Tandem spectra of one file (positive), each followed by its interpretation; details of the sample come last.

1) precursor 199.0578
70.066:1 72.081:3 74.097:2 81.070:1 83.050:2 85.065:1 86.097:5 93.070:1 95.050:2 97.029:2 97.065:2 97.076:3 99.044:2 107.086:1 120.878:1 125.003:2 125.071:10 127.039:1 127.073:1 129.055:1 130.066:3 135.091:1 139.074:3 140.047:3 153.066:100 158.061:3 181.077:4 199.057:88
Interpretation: Low-mass fragments fit 153.066 C7H9N2O2+, 125.071 C6H9N2O+. tR 479 s.

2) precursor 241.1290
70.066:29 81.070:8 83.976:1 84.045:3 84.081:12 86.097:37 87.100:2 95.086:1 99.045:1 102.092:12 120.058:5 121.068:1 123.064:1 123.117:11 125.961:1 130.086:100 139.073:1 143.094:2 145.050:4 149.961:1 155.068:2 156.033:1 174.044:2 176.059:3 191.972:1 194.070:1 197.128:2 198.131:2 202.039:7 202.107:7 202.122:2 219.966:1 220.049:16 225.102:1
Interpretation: Candidate ion formulas, none certain: C10H17N4O3+ (73% of fragment height). Low-mass fragments fit 130.086 C6H12NO2+, 102.092 C5H12NO+, 86.097 C5H12N+, 84.081 C5H10N+, 70.066 C4H8N+. Possible markers: 86.097 (leucine or isoleucine immonium), 70.066 (proline immonium). tR 469 s.

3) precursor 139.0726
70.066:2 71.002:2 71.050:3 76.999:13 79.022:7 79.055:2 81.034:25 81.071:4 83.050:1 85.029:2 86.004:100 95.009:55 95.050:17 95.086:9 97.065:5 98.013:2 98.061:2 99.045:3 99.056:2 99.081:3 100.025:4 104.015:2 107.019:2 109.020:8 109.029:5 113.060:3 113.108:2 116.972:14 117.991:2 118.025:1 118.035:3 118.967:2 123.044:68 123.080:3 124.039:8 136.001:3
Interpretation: Low-mass fragments fit 97.065 C6H9O+, 95.050 C6H7O+. tR 464 s.

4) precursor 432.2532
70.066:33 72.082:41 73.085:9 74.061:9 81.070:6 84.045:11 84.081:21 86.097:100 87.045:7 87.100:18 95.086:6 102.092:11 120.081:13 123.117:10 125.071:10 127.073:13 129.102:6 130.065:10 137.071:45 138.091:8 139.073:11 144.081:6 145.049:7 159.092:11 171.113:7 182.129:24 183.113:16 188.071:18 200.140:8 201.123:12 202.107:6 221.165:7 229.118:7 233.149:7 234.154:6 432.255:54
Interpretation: Low-mass fragments fit 171.113 C8H15N2O2+, 159.092 C10H11N2+, 144.081 C10H10N+, 138.091 C8H12NO+, 137.071 C7H9N2O+, 130.065 C9H8N+, 125.071 C6H9N2O+, 123.117 C9H15+, 120.081 C8H10N+, 102.092 C5H12NO+, 95.086 C7H11+, 87.045 C4H7O2+, 86.097 C5H12N+, 84.081 C5H10N+, 84.045 C4H6NO+, 81.070 C6H9+, 74.061 C3H8NO+, 70.066 C4H8N+. Possible markers: 86.097 (leucine or isoleucine immonium), 84.081 (lysine or pipecolate immonium), 70.066 (proline immonium). tR 478 s.

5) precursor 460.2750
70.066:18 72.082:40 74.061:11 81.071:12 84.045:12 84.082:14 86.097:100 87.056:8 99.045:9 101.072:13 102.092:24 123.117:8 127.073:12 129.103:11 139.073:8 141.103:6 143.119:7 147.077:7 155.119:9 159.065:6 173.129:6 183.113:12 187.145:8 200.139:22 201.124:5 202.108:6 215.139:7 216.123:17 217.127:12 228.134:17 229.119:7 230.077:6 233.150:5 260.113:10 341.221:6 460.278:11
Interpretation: [M+H]+ of C20H37N5O7; a weak lead is CCC(C)C(NC(=O)C(NC(=O)C(CC(N)=O)NC(=O)C(N)CC(C)C)C(C)O)C(=O)O or something close to it. tR 468 s.
Peaks:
70.066: C4H8N+
72.082: C4H10N+
74.061: C3H8NO+
81.071: C6H9+
84.045: C4H6NO+
84.082: C5H10N+
86.097: C5H12N+
87.056: C3H7N2O+
99.045: C5H7O2+
101.072: C4H9N2O+
102.092: C5H12NO+
123.117: C9H15+
129.103: C6H13N2O+
141.103: C7H13N2O+
143.119: C7H15N2O+
147.077: C5H11N2O3+
155.119: C8H15N2O+
159.065: C7H11O4+
173.129: C8H17N2O2+
183.113: C9H15N2O2+
187.145: C9H19N2O2+
200.139: C9H18N3O2+
201.124: C9H17N2O3+
202.108: C9H16NO4+
215.139: C10H19N2O3+
216.123: C10H18NO4+
228.134: C10H18N3O3+
229.119: C10H17N2O4+
230.077: C8H12N3O5+
233.150: C10H21N2O4+
260.113: C11H18NO6+
460.278: precursor

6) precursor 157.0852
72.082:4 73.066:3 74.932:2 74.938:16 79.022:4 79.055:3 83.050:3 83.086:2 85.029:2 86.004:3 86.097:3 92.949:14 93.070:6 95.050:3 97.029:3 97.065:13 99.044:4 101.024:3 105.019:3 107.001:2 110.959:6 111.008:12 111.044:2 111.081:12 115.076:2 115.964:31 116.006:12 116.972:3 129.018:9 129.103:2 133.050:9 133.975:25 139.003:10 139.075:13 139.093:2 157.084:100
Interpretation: Mass differences fit H2O to 139.075, CH2O2 to 111.081, C2H4O2 to 97.065, CH2O2 + H2O to 93.070. Low-mass fragments fit 115.076 C6H11O2+, 111.081 C7H11O+, 111.044 C6H7O2+, 101.024 C4H5O3+, 99.044 C5H7O2+, 97.065 C6H9O+, 97.029 C5H5O2+, 95.050 C6H7O+, 93.070 C7H9+, 85.029 C4H5O2+, 83.086 C6H11+, 83.050 C5H7O+, 79.055 C6H7+. tR 475 s.

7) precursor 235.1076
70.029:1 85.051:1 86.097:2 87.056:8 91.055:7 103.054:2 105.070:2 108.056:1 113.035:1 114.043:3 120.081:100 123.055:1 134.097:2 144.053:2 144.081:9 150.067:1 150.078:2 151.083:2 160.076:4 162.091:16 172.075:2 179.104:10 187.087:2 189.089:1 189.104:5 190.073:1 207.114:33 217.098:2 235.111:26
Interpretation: [M+H]+ of C12H14N2O3; a weak lead is CYCLO(-PHE-SER), O=C1NC(Cc2ccccc2)C(=O)NC1CO or something close to it. Class: Carboxylic acids and derivatives. tR 473 s.
Candidates, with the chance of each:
CYCLO(-PHE-SER), O=C1NC(Cc2ccccc2)C(=O)NC1CO as [M+H]+ 61%
Ser-phe, NC(CO)C(=O)NC(Cc1ccccc1)C(=O)O as [M+H-H2O]+ 6%
none of these 33%
Peaks:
87.056: C3H7N2O+
91.055: C7H7+
120.081: C8H10N+
144.081: C10H10N+ (C2H5NO3 lost)
162.091: C10H12NO+ (C2H3NO2 lost)
189.104: C11H13N2O+ (CH2O2 lost)
207.114: C11H15N2O2+ (CO lost)
235.111: precursor

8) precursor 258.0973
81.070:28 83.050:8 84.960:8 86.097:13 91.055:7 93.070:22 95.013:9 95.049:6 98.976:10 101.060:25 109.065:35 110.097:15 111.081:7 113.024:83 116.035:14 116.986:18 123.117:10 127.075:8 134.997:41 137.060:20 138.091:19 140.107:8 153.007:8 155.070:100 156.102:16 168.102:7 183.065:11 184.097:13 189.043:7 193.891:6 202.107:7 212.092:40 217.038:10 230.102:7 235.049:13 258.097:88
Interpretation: Best ion formula, uncertain: C11H16NO6+. tR 474 s.
Peaks:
81.070: C6H9+
83.050: C5H7O+
86.097: C5H12N+
91.055: C7H7+
93.070: C7H9+
95.013: C5H3O2+
95.049: C6H7O+
101.060: C5H9O2+
109.065: C7H9O+
110.097: C7H12N+
111.081: C7H11O+
113.024: C5H5O3+
116.035: C4H6NO3+
123.117: C9H15+
127.075: C7H11O2+
137.060: C8H9O2+
138.091: C8H12NO+
140.107: C8H14NO+
155.070: C8H11O3+
156.102: C8H14NO2+
168.102: C9H14NO2+ (C2H2O4 lost)
183.065: C9H11O4+ (C2H5NO2 lost)
184.097: C9H14NO3+ (C2H2O3 lost)
212.092: C10H14NO4+ (CH2O2 lost)
230.102: C10H16NO5+ (CO lost)
258.097: precursor

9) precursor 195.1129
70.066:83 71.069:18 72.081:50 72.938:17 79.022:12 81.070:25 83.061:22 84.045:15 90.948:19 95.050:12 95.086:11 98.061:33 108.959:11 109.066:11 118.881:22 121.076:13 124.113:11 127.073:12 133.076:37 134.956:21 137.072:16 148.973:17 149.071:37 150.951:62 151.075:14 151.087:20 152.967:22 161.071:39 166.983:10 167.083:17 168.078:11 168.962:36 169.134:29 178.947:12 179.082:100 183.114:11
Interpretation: Best ion formula, uncertain: C10H15N2O2+. A better scan would help confirm this. tR 462 s.
Peaks:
70.066: C4H8N+
72.081: C4H10N+
81.070: C6H9+
83.061: C4H7N2+
84.045: C4H6NO+
95.050: C6H7O+
95.086: C7H11+
98.061: C5H8NO+ (C5H7NO lost)
109.066: C7H9O+ (C3H6N2O lost)
121.076: C7H9N2+ (C3H6O2 lost)
124.113: C8H14N+ (C2HNO2 lost)
133.076: C8H9N2+ (C2H6O2 lost)
137.072: C7H9N2O+ (C3H6O lost)
149.071: C8H9N2O+ (C2H6O lost)
151.075: C9H11O2+ (CH4N2 lost)
151.087: C8H11N2O+ (C2H4O lost)
161.071: C9H9N2O+ (CH6O lost)
167.083: C8H11N2O2+ (C2H4 lost)
179.082: C9H11N2O2+ (CH4 lost)

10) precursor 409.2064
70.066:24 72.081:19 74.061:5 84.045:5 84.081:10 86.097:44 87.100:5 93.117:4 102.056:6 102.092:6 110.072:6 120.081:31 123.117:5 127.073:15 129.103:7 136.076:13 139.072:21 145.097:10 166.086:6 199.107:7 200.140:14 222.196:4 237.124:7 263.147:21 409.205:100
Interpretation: Low-mass fragments fit 145.097 C6H13N2O2+, 136.076 C8H10NO+, 129.103 C6H13N2O+, 123.117 C9H15+, 120.081 C8H10N+, 110.072 C5H8N3+, 102.092 C5H12NO+, 102.056 C4H8NO2+, 86.097 C5H12N+, 84.081 C5H10N+, 84.045 C4H6NO+, 74.061 C3H8NO+, 72.081 C4H10N+, 70.066 C4H8N+. Possible markers: 136.076 (tyrosine immonium), 120.081 (phenylalanine immonium), 86.097 (leucine or isoleucine immonium). tR 464 s.

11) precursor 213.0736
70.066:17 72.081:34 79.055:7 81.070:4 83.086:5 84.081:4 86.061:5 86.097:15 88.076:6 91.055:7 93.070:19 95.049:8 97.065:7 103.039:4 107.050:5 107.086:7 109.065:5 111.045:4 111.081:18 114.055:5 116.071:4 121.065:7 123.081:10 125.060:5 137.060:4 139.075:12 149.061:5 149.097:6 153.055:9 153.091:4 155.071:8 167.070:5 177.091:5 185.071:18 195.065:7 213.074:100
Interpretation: Mass differences fit C2H2O3 to 139.075. Low-mass fragments fit 111.081 C7H11O+, 103.039 C4H7O3+, 97.065 C6H9O+, 83.086 C6H11+, 81.070 C6H9+, 70.066 C4H8N+. Possible markers: 70.066 (proline immonium). tR 478 s.

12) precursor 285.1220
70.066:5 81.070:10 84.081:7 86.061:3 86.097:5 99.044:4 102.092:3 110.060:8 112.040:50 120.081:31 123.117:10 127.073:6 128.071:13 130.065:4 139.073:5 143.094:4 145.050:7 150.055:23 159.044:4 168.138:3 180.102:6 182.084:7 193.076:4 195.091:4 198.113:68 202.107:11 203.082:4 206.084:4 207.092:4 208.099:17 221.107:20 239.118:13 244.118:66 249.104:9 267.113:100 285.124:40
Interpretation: C16H17N2O3+; most likely C16H16N2O3 as [M+H]+. No structure assigned. tR 481 s.
Peaks:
70.066: C4H8N+
81.070: C6H9+
84.081: C5H10N+
110.060: C6H8NO+
112.040: C5H6NO2+
120.081: C8H10N+
128.071: C6H10NO2+
130.065: C9H8N+
150.055: C8H8NO2+
180.102: C10H14NO2+
207.092: C14H11N2+ (C2H6O3 lost)
208.099: C14H12N2+•
221.107: C15H13N2+ (CH2O2 + H2O lost)
239.118: C15H15N2O+ (CH2O2 lost)
249.104: C16H13N2O+ (2 H2O lost)
267.113: C16H15N2O2+ (H2O lost)
285.124: precursor

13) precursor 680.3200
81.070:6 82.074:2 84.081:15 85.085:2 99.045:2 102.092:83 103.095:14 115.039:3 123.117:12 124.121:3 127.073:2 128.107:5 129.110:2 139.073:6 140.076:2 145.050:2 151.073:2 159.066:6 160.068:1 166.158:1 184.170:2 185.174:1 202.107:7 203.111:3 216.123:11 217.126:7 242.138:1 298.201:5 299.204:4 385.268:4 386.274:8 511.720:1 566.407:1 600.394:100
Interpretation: Low-mass fragments fit 159.066 C7H11O4+, 123.117 C9H15+, 102.092 C5H12NO+, 84.081 C5H10N+, 81.070 C6H9+. Possible markers: 84.081 (lysine or pipecolate immonium). tR 468 s.

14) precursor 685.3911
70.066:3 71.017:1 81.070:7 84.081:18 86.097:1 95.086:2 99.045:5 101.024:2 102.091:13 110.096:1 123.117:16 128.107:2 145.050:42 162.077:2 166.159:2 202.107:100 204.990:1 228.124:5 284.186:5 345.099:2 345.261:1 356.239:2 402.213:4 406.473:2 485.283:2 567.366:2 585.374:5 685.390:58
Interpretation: Best ion formula, uncertain: C34H57N2O12+. tR 466 s.
Candidates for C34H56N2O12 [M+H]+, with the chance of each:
CC1(C)CC(OC(=O)CCC(=O)OC2CC(C)(C)N(CCOC(=O)CCC(=O)O)C(C)(C)C2)CC(C)(C)N1CCOC(=O)CCC(=O)O (in silico) 19%
none of these 81%
Peaks:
81.070: C6H9+
84.081: C5H10N+
99.045: C5H7O2+
102.091: C5H12NO+
123.117: C9H15+
145.050: C6H9O4+
202.107: C9H16NO4+
228.124: C11H18NO4+
284.186: C15H26NO4+
685.390: precursor

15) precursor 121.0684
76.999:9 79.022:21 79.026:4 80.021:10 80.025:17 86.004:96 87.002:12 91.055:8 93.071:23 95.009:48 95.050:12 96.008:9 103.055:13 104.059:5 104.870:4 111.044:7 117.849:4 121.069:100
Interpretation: Mass differences fit C3H6 to 79.022. tR 463 s.

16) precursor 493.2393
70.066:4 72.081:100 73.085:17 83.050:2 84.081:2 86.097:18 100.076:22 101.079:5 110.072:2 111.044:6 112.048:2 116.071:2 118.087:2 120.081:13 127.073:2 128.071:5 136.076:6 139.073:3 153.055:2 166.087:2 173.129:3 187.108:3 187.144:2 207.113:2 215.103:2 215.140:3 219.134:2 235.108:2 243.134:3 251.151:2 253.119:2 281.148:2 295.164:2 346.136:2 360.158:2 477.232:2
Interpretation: Low-mass fragments fit 136.076 C8H10NO+, 120.081 C8H10N+, 111.044 C6H7O2+, 100.076 C5H10NO+, 86.097 C5H12N+. Possible markers: 86.097 (leucine or isoleucine immonium). tR 477 s.

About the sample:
Listed for the study as a whole: Fungi, Bacteria, Eukaryota
Preparation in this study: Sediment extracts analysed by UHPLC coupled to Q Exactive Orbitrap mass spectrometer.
Study design: Ocean sediments from the Arctic and the Gulf of Maine were profiled by untargeted metabolomics. The runs are single environmental samples with no treatment groups.
Method: UHPLC Q Exactive Orbitrap
Material: ocean sediment
Data set: Ocean Sediments
Tags: Ocean sediments, marine metabolites
MassIVE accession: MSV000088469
